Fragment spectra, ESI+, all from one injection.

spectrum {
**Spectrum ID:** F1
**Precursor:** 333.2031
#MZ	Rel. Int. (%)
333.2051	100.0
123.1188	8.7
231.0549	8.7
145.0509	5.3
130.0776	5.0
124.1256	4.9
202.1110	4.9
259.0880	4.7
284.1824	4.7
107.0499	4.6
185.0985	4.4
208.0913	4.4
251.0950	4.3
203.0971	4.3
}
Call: Composition C18H30NaO4+; not identified further. This ion alone may not settle the call. Elutes at 308 s.

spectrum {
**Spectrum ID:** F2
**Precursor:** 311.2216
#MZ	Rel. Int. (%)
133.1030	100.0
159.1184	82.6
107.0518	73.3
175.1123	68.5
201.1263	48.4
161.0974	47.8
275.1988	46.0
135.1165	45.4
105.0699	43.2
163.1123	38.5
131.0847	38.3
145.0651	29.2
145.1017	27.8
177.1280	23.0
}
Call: Composition C18H31O4+; not identified further. This ion alone may not settle the call. Elutes at 309 s.

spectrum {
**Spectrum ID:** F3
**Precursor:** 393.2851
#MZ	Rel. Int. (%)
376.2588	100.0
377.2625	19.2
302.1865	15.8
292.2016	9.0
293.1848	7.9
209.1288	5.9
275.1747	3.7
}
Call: Tentatively CC(C)(C)C(=O)Nc1cc(NC(=O)C(C)(C)C)cc(NC(=O)C(C)(C)C)c1 (C21H33N3O3, [M+NH4]+). Class: Benzene and substituted derivatives. Elutes at 312 s.
Structure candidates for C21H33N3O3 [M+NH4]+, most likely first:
- CC(C)(C)C(=O)Nc1cc(NC(=O)C(C)(C)C)cc(NC(=O)C(C)(C)C)c1 (0.67)
- N-[3,5-bis(2-methylbutanoylamino)phenyl]-2-methylbutanamide, CCC(C)C(=O)Nc1cc(NC(=O)C(C)CC)cc(NC(=O)C(C)CC)c1 (0.05)
- not listed (0.28)
Peaks:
- 376.2588 = C21H34N3O3+ loss of NH3
- 292.2016 = C16H26N3O2+ loss of C5H11NO
- 209.1288 = C11H17N2O2+ loss of C10H20N2O

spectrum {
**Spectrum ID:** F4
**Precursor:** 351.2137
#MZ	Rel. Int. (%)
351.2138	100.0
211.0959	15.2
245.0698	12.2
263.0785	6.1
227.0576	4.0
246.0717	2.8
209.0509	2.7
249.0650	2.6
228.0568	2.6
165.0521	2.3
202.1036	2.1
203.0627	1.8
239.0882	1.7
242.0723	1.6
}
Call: Tentatively the lipid FA 18:2;O3 (C18H32O5, [M+Na]+). Elutes at 313 s.

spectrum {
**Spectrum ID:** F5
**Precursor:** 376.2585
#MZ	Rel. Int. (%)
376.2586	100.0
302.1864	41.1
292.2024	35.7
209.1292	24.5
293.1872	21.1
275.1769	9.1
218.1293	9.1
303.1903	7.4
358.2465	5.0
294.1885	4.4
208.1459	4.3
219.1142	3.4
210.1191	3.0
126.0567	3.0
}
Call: Likely CC(C)(C)C(=O)Nc1cc(NC(=O)C(C)(C)C)cc(NC(=O)C(C)(C)C)c1 (C21H33N3O3, [M+H]+). Class: Benzene and substituted derivatives. Elutes at 314 s.
Structure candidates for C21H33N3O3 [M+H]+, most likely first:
- CC(C)(C)C(=O)Nc1cc(NC(=O)C(C)(C)C)cc(NC(=O)C(C)(C)C)c1 (0.70)
- not listed (0.30)
Peaks:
- 376.2586 = C21H34N3O3+ precursor
- 302.1864 = C17H24N3O2+ loss of C4H10O
- 293.1872 = C16H25N2O3+ loss of C5H9N
- 292.2024 = C16H26N3O2+ (piece *Nc1cc(NC(=O)C(C)(C)C)cc(NC(=O)C(C)(C)C)c1)
- 275.1769 = C16H23N2O2+ (piece *c1cc(NC(=O)C(C)(C)C)cc(NC(=O)C(C)(C)C)c1)
- 219.1142 = C12H15N2O2+ loss of C9H19NO
- 218.1293 = C12H16N3O+ loss of C9H18O2
- 209.1292 = C11H17N2O2+ loss of C10H17NO
- 208.1459 = C11H18N3O+ loss of C10H16O2

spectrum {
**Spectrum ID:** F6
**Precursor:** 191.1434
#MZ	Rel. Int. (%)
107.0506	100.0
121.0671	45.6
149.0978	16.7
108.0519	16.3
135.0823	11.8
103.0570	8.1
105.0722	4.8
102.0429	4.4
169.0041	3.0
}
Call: Best ion formula, uncertain: C13H19O+. The call may need more than this one scan. Elutes at 317 s.
Peaks:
- 107.0506 = C7H7O+ loss of C6H12

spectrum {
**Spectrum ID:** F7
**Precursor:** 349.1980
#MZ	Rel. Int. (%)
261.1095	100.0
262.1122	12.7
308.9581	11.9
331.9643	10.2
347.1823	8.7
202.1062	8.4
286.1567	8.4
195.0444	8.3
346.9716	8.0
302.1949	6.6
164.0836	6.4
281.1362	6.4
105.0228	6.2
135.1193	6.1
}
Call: Best ion formula, uncertain: C18H30NaO5+. This ion alone may not settle the call. Elutes at 318 s.
Peaks:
- 281.1362 = C13H22NaO5+ loss of C5H8
- 261.1095 = C13H18NaO4+ loss of C5H12O

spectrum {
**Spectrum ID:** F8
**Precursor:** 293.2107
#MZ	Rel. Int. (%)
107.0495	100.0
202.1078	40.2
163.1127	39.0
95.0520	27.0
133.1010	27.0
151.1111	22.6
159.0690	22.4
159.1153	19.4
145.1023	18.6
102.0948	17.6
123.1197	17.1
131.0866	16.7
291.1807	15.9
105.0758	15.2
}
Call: Ion C18H29O3+, likely [M+H]+ of C18H28O3; structure open. Much of the strong signal is not assigned to this ion. Elutes at 322 s.

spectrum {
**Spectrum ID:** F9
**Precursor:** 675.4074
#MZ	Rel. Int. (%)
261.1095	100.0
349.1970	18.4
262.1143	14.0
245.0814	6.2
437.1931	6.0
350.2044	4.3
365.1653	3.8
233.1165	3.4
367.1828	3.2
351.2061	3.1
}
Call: Best ion formula, uncertain: C36H60NaO10+. Elutes at 322 s.
Peaks:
- 349.1970 = C27H25+
- 261.1095 = C13H18NaO4+
- 245.0814 = C14H13O4+

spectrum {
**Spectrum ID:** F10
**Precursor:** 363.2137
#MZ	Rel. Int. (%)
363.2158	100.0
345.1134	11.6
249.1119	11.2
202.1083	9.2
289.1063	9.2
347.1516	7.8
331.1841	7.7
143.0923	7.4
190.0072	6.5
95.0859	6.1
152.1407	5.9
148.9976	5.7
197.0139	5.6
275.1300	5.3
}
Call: Best ion formula, uncertain: C19H32NaO5+. This scan alone may not settle the call. Elutes at 328 s.

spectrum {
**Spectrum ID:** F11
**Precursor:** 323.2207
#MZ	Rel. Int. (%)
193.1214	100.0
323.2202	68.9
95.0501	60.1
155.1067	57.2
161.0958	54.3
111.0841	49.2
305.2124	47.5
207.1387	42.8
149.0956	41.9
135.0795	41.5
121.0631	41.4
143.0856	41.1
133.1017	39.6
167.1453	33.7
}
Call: Mass differences fit H2O to 305.2124. By mass alone: 133.1017 C10H13+, 95.0501 C6H7O+. No formula scored well. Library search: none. Elutes at 334 s.

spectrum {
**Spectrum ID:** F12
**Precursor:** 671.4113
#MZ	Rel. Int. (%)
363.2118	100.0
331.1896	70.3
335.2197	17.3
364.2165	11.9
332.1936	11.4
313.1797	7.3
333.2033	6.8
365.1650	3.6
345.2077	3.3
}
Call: Best ion formula, uncertain: C37H60NaO9+. Elutes at 335 s.
Peaks:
- 335.2197 = C18H32NaO4+
- 333.2033 = C18H30NaO4+

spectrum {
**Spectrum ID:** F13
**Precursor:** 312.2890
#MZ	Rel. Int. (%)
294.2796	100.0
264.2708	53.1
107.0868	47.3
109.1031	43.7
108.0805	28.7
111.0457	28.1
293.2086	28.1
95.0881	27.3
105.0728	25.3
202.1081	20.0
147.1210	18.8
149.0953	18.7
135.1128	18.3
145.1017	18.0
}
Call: Composition C19H38NO2+; not identified further. Elutes at 339 s.

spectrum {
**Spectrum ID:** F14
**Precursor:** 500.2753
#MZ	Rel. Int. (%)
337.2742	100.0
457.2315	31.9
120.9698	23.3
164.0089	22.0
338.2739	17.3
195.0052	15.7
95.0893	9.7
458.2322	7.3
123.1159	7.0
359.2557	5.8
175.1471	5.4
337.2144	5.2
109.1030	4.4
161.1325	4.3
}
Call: Probably LPE 18:2, C23H44NO7P, as [M+Na]+. Elutes at 342 s.
Peaks:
- 457.2315 = C21H39NaO7P+ loss of C2H5N
- 359.2557 = C21H36NaO3+ loss of C2H8NO4P
- 164.0089 = C2H8NNaO4P+
- 161.1325 = C12H17+
- 120.9698 = C2H2O4P+

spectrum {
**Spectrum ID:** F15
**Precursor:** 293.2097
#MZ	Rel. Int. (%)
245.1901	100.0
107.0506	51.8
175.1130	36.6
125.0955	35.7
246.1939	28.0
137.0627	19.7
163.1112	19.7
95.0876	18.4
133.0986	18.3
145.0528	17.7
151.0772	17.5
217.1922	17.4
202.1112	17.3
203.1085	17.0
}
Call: Best ion formula, uncertain: C18H29O3+. Elutes at 345 s.
Peaks:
- 245.1901 = C17H25O+ loss of CH4O2
- 175.1130 = C12H15O+ loss of C6H14O2
- 163.1112 = C11H15O+ loss of C7H14O2
- 125.0955 = C8H13O+ loss of C10H16O2
- 107.0506 = C7H7O+ loss of C11H22O2

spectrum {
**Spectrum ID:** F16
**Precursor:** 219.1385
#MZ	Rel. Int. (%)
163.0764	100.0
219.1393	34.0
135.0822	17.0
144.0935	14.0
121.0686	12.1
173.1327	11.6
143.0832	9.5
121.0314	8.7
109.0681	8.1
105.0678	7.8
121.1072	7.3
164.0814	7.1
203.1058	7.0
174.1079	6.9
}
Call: Ion C14H19O2+, likely [M+H]+ of C14H18O2; structure open. Elutes at 352 s.
Peaks:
- 219.1393 = C14H19O2+ precursor
- 173.1327 = C13H17+ loss of CH2O2
- 163.0764 = C10H11O2+ loss of C4H8
- 144.0935 = C11H12+•

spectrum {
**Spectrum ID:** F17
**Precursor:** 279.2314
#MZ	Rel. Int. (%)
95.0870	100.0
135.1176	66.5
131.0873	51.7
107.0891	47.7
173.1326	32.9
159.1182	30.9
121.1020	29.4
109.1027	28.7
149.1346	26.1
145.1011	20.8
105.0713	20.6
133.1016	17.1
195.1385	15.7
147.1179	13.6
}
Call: Composition C18H31O2+; not identified further. This scan alone may not settle the call. Elutes at 357 s.

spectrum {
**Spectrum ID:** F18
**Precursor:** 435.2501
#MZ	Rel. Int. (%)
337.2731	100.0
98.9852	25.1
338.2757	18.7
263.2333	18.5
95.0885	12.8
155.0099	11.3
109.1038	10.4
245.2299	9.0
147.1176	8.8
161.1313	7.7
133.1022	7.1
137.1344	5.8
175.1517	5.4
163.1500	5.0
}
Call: Probably LPA 18:2, C21H39O7P, as [M+H]+. This scan alone may not settle the call. Elutes at 362 s.
Peaks:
- 337.2731 = C21H37O3+ loss of H3PO4
- 155.0099 = C3H8O5P+
- 147.1176 = C11H15+
- 133.1022 = C10H13+
- 98.9852 = H4O4P+

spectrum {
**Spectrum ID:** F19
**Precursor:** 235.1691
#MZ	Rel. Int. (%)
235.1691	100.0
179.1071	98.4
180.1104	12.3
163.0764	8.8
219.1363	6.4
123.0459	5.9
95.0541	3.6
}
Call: Tentatively 3,5-Ditert-butyl-4-hydroxybenzaldehyde, CC(C)(C)c1cc(C=O)cc(C(C)(C)C)c1O (C15H22O2, [M+H]+). This scan alone may not settle the call. Elutes at 363 s.
Structure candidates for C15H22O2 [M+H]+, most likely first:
- 3,5-Ditert-butyl-4-hydroxybenzaldehyde, CC(C)(C)c1cc(C=O)cc(C(C)(C)C)c1O (0.68)
- 3,5-Di-tert-butylsalicylaldehyde, CC(C)(C)c1cc(C=O)c(O)c(C(C)(C)C)c1 (0.14)
- 3,5-Di-tert-butylbenzoic acid, CC(C)(C)c1cc(C(=O)O)cc(C(C)(C)C)c1 (0.04)
- not listed (0.14)
Peaks:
- 235.1691 = C15H23O2+ precursor
- 179.1071 = C11H15O2+ loss of C4H8
- 163.0764 = C10H11O2+ loss of C5H12

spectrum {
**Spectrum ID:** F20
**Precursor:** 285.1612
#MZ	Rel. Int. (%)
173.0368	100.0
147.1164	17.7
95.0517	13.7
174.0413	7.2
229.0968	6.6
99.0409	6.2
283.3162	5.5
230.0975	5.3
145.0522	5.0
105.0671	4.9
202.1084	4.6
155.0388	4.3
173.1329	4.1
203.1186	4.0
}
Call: Ion C15H26O3P+, likely [M+H]+ of C15H25O3P; structure open. This scan alone may not settle the call. Elutes at 367 s.
Peaks:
- 173.1329 = C13H17+ loss of C2H9O3P
- 173.0368 = C7H10O3P+ loss of C8H16
- 147.1164 = C11H15+ loss of C4H11O3P

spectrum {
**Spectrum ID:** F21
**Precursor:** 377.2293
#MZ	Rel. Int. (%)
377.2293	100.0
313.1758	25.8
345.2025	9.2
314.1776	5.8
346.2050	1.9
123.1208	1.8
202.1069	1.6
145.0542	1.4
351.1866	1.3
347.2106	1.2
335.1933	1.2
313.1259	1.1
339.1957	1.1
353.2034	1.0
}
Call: Best ion formula, uncertain: C20H34NaO5+. This scan alone may not settle the call. Elutes at 369 s.

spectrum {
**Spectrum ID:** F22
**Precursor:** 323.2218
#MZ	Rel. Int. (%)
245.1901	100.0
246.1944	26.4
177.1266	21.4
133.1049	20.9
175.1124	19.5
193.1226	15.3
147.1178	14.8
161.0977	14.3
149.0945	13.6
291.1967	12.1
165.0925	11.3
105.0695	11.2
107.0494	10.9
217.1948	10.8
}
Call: Ion C19H31O4+, likely [M+H]+ of C19H30O4; structure open. Elutes at 374 s.
Peaks:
- 291.1967 = C18H27O3+ loss of CH4O
- 245.1901 = C17H25O+ loss of C2H6O3
- 217.1948 = C16H25+ loss of C3H6O4
- 193.1226 = C12H17O2+ loss of C7H14O2
- 175.1124 = C12H15O+ loss of C7H16O3
- 165.0925 = C10H13O2+ loss of C9H18O2
- 161.0977 = C11H13O+ loss of C8H18O3
- 147.1178 = C11H15+ loss of C8H16O4
- 107.0494 = C7H7O+
- 105.0695 = C8H9+

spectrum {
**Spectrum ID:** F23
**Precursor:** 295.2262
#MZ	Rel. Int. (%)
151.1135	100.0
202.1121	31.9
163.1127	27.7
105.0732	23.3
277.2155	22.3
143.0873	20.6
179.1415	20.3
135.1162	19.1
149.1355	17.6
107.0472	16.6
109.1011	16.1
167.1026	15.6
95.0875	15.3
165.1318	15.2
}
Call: Composition C18H31O3+; not identified further. This scan alone may not settle the call. Much of the strong signal is not assigned to this ion. Elutes at 375 s.

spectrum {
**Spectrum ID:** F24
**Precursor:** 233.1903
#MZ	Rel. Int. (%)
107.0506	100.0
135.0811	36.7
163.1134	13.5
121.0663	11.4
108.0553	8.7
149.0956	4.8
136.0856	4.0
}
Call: Best ion formula, uncertain: C16H25O+. The call may need more than this one scan. Much of the strong signal is not assigned to this ion. Elutes at 376 s.

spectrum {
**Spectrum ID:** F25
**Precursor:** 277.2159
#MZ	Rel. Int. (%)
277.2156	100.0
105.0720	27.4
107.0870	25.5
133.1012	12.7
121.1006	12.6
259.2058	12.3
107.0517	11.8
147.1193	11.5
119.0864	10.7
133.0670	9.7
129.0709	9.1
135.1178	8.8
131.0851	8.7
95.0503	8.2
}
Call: Composition C18H29O2+; not identified further. Elutes at 378 s.

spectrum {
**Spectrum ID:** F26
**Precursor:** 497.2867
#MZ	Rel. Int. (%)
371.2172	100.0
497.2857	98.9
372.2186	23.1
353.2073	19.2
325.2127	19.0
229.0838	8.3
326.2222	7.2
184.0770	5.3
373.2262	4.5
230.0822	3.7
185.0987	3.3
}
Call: Best ion formula, uncertain: C28H42NaO6+. This ion alone may not settle the call. Elutes at 382 s.

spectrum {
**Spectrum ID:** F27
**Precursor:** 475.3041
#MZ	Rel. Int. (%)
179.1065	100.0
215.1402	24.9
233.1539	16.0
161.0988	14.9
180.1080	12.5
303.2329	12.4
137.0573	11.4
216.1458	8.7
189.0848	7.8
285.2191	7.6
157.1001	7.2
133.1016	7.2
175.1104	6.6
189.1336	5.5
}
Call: Best ion formula, uncertain: C28H43O6+. This scan alone may not settle the call. Elutes at 382 s.
Peaks:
- 303.2329 = C20H31O2+ loss of C8H12O4
- 233.1539 = C15H21O2+
- 179.1065 = C11H15O2+
- 133.1016 = C10H13+

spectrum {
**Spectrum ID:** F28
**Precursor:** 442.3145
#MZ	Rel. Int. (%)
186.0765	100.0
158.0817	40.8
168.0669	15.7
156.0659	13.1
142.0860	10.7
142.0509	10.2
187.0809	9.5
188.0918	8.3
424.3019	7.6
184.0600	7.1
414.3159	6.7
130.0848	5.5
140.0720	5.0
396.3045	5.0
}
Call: Best ion formula, uncertain: C24H44NO6+. Elutes at 384 s.
Peaks:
- 188.0918 = C8H14NO4+
- 186.0765 = C8H12NO4+
- 184.0600 = C8H10NO4+
- 168.0669 = C8H10NO3+
- 158.0817 = C7H12NO3+
- 156.0659 = C7H10NO3+
- 142.0860 = C7H12NO2+
- 142.0509 = C6H8NO3+
- 140.0720 = C7H10NO2+

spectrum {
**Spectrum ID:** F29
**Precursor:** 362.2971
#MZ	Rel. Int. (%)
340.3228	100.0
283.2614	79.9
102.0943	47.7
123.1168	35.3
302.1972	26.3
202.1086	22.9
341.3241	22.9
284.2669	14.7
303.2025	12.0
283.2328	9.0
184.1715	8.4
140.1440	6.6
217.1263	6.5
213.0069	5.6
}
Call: By mass alone: 140.1440 C9H18N+, 123.1168 C9H15+. No formula scored well. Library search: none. Elutes at 385 s.

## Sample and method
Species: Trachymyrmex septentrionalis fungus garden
Acquired on: maXis
Method: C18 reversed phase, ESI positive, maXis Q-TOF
Material: fungus garden
Extract: dichloromethane:methanol 2:1
Study: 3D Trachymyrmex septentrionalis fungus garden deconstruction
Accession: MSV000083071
